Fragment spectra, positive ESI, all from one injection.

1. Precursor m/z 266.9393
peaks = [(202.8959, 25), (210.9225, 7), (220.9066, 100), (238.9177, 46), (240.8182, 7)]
Likely inorganic or metal-containing ion. Estimated probability 0.80. It comes off at 1882 s.

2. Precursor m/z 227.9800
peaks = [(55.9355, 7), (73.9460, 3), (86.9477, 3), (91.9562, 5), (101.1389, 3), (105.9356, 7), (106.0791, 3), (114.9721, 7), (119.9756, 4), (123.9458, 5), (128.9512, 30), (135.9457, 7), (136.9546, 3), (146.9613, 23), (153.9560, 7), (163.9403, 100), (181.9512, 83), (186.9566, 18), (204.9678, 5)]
Likely inorganic or metal-containing ion. Estimated probability 0.80. It comes off at 1883 s.

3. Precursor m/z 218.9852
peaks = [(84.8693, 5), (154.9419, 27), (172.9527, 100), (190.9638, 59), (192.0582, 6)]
Likely inorganic or metal-containing ion. Estimated probability 0.80. It comes off at 1884 s.

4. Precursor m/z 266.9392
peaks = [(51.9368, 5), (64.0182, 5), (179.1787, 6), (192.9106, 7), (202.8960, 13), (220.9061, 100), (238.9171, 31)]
Likely inorganic or metal-containing ion. Estimated probability 0.80. It comes off at 1884 s.

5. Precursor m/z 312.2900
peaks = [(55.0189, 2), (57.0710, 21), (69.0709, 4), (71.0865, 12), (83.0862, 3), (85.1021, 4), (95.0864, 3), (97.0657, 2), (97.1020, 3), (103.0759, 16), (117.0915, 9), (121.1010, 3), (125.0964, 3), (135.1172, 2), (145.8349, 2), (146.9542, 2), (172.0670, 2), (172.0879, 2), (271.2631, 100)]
Ion formula probably C19H38NO2+. It comes off at 1884 s.

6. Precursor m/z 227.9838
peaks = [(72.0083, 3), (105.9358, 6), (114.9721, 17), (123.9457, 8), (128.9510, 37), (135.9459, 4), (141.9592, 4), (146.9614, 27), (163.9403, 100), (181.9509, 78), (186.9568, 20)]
Likely inorganic or metal-containing ion. Estimated probability 0.80. It comes off at 1885 s.

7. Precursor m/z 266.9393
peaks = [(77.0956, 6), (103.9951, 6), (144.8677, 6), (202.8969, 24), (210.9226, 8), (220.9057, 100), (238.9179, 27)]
Likely inorganic or metal-containing ion. Estimated probability 0.80. It comes off at 1885 s.

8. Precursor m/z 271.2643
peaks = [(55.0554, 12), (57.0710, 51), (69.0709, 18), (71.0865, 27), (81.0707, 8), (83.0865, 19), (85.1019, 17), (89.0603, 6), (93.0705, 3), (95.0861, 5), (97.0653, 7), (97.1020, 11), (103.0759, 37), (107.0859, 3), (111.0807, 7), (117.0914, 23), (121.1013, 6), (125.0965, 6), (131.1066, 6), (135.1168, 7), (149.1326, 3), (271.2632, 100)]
Small ions: 103.0759 C5H11O2+, 97.1020 C7H13+, 89.0603 C4H9O2+, 85.1019 C6H13+, 83.0865 C6H11+, 71.0865 C5H11+, 69.0709 C5H9+. It comes off at 1886 s.

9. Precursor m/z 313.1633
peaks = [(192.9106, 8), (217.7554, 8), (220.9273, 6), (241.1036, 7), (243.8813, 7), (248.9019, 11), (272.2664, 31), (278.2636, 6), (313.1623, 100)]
The ion is C14H26NaO6+. This ion alone may not settle the call. It comes off at 1886 s.

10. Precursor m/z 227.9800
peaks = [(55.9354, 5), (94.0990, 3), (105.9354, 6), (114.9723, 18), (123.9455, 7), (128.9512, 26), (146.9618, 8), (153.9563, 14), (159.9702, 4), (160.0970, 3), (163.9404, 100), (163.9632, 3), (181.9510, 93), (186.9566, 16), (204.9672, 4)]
Likely inorganic or metal-containing ion. Estimated probability 0.80. It comes off at 1887 s.

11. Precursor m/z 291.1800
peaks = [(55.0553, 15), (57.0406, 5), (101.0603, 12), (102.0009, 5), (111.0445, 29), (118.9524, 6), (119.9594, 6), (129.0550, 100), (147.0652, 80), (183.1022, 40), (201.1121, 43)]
Small ions: 101.0603 C5H9O2+. It comes off at 1887 s.

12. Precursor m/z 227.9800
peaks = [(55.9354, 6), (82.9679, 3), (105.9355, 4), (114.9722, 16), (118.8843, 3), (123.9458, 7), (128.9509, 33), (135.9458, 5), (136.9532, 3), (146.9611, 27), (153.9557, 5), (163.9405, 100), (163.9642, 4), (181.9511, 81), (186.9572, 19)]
Likely inorganic or metal-containing ion. Estimated probability 0.80. It comes off at 1888 s.

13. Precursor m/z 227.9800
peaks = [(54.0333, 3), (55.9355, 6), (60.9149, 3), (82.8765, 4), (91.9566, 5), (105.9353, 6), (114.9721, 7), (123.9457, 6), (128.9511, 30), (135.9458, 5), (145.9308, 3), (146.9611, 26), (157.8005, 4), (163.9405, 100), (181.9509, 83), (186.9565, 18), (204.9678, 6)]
Likely inorganic or metal-containing ion. Estimated probability 0.80. It comes off at 1890 s.

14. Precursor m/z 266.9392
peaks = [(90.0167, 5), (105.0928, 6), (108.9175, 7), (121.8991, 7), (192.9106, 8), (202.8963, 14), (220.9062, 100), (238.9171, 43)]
Likely inorganic or metal-containing ion. Estimated probability 0.80. It comes off at 1890 s.

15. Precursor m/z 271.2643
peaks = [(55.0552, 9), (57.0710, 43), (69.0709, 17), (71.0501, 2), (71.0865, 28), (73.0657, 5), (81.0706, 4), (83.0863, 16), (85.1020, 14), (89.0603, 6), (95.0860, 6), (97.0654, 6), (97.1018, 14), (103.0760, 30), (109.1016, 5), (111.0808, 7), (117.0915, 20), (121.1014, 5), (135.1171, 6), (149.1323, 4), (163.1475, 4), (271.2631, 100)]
Small ions: 117.0915 C6H13O2+, 103.0760 C5H11O2+, 97.1018 C7H13+, 89.0603 C4H9O2+, 85.1020 C6H13+, 83.0863 C6H11+, 73.0657 C4H9O+, 71.0865 C5H11+, 71.0501 C4H7O+, 69.0709 C5H9+, 55.0552 C4H7+. It comes off at 1891 s.

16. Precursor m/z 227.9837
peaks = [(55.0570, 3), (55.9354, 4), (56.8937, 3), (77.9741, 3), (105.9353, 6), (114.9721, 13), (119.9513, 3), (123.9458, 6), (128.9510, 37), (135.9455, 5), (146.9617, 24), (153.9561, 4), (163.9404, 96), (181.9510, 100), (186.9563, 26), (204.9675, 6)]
Likely inorganic or metal-containing ion. Estimated probability 0.80. It comes off at 1891 s.

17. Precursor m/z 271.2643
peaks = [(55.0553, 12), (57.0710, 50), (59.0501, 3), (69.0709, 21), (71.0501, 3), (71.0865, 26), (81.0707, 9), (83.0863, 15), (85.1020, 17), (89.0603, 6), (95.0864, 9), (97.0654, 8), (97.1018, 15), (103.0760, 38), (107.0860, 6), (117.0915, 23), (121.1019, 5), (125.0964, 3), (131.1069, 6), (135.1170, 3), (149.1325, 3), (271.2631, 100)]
Small ions: 117.0915 C6H13O2+, 103.0760 C5H11O2+, 97.1018 C7H13+, 89.0603 C4H9O2+, 85.1020 C6H13+, 83.0863 C6H11+, 71.0865 C5H11+, 71.0501 C4H7O+, 69.0709 C5H9+, 59.0501 C3H7O+. It comes off at 1892 s.

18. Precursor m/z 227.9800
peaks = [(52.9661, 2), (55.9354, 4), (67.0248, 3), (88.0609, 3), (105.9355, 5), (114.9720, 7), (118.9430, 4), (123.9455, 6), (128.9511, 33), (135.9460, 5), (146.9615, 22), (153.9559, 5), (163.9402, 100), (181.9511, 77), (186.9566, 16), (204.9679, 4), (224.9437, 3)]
Likely inorganic or metal-containing ion. Estimated probability 0.80. It comes off at 1893 s.

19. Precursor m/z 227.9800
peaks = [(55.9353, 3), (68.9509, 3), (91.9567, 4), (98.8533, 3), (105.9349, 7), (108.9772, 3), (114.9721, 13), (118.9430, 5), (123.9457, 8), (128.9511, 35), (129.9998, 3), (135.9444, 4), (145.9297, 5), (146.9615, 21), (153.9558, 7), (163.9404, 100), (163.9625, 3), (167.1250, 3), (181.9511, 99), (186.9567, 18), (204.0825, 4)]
Likely inorganic or metal-containing ion. Estimated probability 0.80. It comes off at 1894 s.

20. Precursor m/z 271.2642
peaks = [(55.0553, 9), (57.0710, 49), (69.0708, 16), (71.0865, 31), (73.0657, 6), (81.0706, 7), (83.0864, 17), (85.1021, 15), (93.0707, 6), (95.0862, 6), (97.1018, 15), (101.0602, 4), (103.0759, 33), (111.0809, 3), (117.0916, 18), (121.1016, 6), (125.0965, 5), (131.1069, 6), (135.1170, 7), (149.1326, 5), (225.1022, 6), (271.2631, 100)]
Small ions: 117.0916 C6H13O2+, 103.0759 C5H11O2+, 101.0602 C5H9O2+, 97.1018 C7H13+, 85.1021 C6H13+, 83.0864 C6H11+, 73.0657 C4H9O+, 71.0865 C5H11+, 69.0708 C5H9+. It comes off at 1895 s.

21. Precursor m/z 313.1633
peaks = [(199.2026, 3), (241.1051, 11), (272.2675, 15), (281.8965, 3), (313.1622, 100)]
The ion is C14H26NaO6+. This ion alone may not settle the call. It comes off at 1895 s.

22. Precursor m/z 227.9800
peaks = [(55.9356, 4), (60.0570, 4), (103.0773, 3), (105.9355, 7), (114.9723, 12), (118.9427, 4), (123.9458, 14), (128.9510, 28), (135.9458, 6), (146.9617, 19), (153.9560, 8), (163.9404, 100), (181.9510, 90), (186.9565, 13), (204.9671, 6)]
Likely inorganic or metal-containing ion. Estimated probability 0.80. It comes off at 1896 s.

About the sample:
Organism: Streptomyces coelicolor
Acquired on: Diones UltiMate 3000
Preparation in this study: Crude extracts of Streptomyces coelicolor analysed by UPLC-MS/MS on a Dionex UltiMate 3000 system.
Data set: Streptomyces data August 2019
Keywords: Streptomyces
